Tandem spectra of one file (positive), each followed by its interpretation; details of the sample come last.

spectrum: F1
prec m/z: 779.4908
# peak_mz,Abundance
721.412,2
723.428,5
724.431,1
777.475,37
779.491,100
Best ion formula, uncertain: C43H71O12+. Another ion of the same compound would help confirm this. RT = 7.0 min

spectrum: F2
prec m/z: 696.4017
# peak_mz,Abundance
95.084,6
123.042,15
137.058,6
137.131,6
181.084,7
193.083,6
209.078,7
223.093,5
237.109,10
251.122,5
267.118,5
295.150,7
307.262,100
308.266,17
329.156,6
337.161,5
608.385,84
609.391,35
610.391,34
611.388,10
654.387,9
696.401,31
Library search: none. No confident formula. Low-mass fragments fit 137.131 C10H17+, 95.084 C7H11+. RT = 7.0 min

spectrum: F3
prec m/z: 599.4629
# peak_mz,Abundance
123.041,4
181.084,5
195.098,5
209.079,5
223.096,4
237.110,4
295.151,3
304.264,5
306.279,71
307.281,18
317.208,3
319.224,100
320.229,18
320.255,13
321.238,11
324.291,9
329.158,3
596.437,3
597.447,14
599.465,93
Best ion formula, uncertain: C36H64NaO5+. A better scan would help confirm this. (p = 0.74). RT = 7.2 min.
Fragment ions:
- 123.041 C5H8NaO2+
- 181.084 C8H14NaO3+
- 195.098 C9H16NaO3+
- 237.110 C13H17O4+
- 321.238 C18H34NaO3+
- 599.465 C36H64NaO5+ (precursor)

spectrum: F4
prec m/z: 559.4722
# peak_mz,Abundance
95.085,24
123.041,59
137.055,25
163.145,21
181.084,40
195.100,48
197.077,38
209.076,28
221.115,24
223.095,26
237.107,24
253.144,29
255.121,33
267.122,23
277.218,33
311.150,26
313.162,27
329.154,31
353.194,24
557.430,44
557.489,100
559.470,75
Best ion formula, uncertain: C36H63O4+. A better scan would help confirm this. Some main peaks are unassigned, so the spectrum may be mixed. RT = 7.3 min

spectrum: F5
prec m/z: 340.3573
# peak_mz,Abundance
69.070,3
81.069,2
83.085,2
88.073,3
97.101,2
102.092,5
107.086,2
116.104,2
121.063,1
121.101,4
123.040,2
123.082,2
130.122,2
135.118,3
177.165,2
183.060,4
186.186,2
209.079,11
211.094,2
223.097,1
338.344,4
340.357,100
Best ion formula, uncertain: C22H46NO+. A better scan would help confirm this. RT = 7.3 min

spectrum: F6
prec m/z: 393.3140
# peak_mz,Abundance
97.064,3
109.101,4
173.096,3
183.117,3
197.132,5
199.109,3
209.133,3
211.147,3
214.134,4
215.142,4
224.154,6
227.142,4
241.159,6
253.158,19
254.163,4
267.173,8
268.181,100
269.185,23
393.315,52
Best ion formula, uncertain: C28H41O+. A better scan would help confirm this. (p = 0.60). RT = 7.4 min.
Chance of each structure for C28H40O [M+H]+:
- 0.22 ergosta-4,6,8,22-tetraen-3-one, CC(C)C(C)C=CC(C)C1CCC2C3=C(CCC21C)C1(C)CCC(=O)C=C1C=C3
- 0.78 not listed
Fragment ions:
- 197.132 C15H17+
- 215.142 C15H19O+
- 227.142 C16H19O+
- 241.159 C17H21O+
- 253.158 C18H21O+
- 267.173 C19H23O+
- 268.181 C19H24O+•
- 393.315 C28H41O+ (precursor)

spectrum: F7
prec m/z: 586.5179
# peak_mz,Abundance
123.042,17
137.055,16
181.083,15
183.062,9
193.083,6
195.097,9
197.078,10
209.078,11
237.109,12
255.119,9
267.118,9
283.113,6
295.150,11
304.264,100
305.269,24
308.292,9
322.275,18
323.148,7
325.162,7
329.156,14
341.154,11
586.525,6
Best ion formula, uncertain: C38H68NO3+. A better scan would help confirm this. RT = 7.5 min

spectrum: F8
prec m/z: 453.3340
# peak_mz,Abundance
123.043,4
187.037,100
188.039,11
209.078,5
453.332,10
Best ion formula, uncertain: C28H46NaO3+. (p = 0.58). RT = 7.6 min.
Chance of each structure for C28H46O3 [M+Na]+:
- 0.11 Cc1c(O)cc2c(c1C=O)OC(C)(CCCC(C)CCCC(C)CCCC(C)C)CC2
- 0.10 Cc1cc(O)c(C=O)c2c1OC(C)(CCCC(C)CCCC(C)CCCC(C)C)CC2
- 0.06 CC(=O)c1c(O)ccc2c1OC(C)(CCCC(C)CCCC(C)CCCC(C)C)CC2
- 0.04 CC(=O)c1cc2c(cc1O)OC(C)(CCCC(C)CCCC(C)CCCC(C)C)CC2
- 0.69 not listed
Fragment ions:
- 123.043 C7H7O2+
- 187.037 C9H8NaO3+
- 453.332 C28H46NaO3+ (precursor)

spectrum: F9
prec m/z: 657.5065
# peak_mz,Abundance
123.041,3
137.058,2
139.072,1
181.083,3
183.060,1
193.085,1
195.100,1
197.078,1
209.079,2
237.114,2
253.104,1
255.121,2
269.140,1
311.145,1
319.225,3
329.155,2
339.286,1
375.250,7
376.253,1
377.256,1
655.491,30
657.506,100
Ion formula C39H70NaO6+; adduct and structure open. RT = 7.6 min

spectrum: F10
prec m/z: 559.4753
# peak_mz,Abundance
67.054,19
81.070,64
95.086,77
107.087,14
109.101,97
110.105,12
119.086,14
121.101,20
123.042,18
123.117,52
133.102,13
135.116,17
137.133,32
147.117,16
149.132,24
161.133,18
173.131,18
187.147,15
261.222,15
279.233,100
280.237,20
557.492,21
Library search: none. No confident formula. Low-mass fragments fit 173.131 C13H17+, 149.132 C11H17+, 147.117 C11H15+, 135.116 C10H15+, 123.117 C9H15+, 121.101 C9H13+, 109.101 C8H13+, 81.070 C6H9+, 67.054 C5H7+. RT = 7.8 min

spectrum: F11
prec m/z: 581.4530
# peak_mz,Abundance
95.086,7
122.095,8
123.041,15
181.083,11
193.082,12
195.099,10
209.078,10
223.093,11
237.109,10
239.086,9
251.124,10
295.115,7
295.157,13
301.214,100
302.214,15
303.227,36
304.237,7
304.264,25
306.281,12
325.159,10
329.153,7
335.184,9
C36H62NaO4+; most likely C36H62O4 as [M+Na]+. No structure assigned. Likely class: Fatty Acyls. A better scan would help confirm this. (p = 0.83). RT = 7.9 min.
Chance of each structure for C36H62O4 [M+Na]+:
- 0.18 FAHFA 18:2/18:2, CCCCCC=CCC=CCCCCCCCC(=O)OC(C=CCC=CCCCCC)CCCCCCC(=O)O
- 0.10 CCCCCC=CCC=CCCCCCCCC(=O)OC(C=CC=CCCCCCCCC(=O)O)CCCCC
- 0.04 CCCCCC=CCC=CCCCCCCCC(=O)OC(CC=CCC=CCCCCCCCC(=O)O)CCC
- 0.03 CCCCCC=CC=CC(CCCCCCCC(=O)O)OC(=O)CCCCCCCC=CCC=CCCCCC
- 0.65 not listed
Fragment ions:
- 95.086 C7H11+
- 123.041 C5H8NaO2+
- 181.083 C8H14NaO3+
- 193.082 C9H14NaO3+
- 195.099 C9H16NaO3+
- 209.078 C9H14NaO4+
- 223.093 C10H16NaO4+
- 237.109 C11H18NaO4+
- 251.124 C12H20NaO4+
- 301.214 C20H29O2+
- 303.227 C18H32NaO2+

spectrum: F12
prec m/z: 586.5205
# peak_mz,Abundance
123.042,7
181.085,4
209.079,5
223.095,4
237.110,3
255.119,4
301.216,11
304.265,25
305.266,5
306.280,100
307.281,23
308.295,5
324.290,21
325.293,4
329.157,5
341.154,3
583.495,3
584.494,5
Best ion formula, uncertain: C38H68NO3+. A better scan would help confirm this. RT = 8.3 min

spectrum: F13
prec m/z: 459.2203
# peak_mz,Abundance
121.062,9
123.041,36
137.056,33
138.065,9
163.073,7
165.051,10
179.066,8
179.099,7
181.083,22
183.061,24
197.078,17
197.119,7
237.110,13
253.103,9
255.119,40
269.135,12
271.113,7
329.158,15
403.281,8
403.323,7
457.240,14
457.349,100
Probably not a sample metabolite as such: magnesium adduct ion, MgC16H38N3O8Cl+. (p = 0.85). RT = 8.5 min

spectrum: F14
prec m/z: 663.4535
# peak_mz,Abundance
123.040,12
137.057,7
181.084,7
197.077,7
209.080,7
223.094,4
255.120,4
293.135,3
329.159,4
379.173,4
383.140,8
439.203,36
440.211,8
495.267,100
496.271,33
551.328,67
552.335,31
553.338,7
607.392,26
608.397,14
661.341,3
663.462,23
[M+H]+ of C42H63O4P, probably Tris(2,4-di-tert-butylphenyl)phosphate, CC(C)(C)c1ccc(OP(=O)(Oc2ccc(C(C)(C)C)cc2C(C)(C)C)Oc2ccc(C(C)(C)C)cc2C(C)(C)C)c(C(C)(C)C)c1. RT = 8.7 min

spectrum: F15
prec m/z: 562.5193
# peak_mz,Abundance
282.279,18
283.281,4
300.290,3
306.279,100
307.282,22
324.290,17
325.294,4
C36H68NO3+; most likely C36H67NO3 as [M+H]+. No structure assigned. (p = 0.73). RT = 8.8 min.
Chance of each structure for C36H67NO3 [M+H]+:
- 0.15 CCCCCC=CCC=CCCCCCCCC(=O)NCCOC(=O)CCCCCCCCCCCCCCC (in silico)
- 0.03 2-(hexadecanoylamino)ethyl (9Z,12Z)-octadeca-9,12-dienoate, CCCCCC=CCC=CCCCCCCCC(=O)OCCNC(=O)CCCCCCCCCCCCCCC
- 0.82 not listed
Fragment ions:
- 306.279 C20H36NO+
- 324.290 C20H38NO2+

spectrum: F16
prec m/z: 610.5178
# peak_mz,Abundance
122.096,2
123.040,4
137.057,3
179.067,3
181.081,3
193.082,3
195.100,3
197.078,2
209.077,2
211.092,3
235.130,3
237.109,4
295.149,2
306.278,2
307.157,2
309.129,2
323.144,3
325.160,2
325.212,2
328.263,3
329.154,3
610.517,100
Ion formula C38H69NNaO3+; adduct and structure open. Another ion of the same compound would help confirm this. RT = 8.8 min

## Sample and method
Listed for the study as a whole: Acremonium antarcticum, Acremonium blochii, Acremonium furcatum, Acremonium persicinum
Acquired on: impact HD
Preparation in this study: Fungi grown on Cheerios-based medium, extracted, analysed by LC-MS/MS on a Bruker impact HD QTOF.
Medium: Cheerios-based medium
Method: LC-MS/MS, Bruker impact HD
Title: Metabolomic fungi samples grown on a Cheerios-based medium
Keywords: Metabolomic, fungi, Microbes, Cheerios
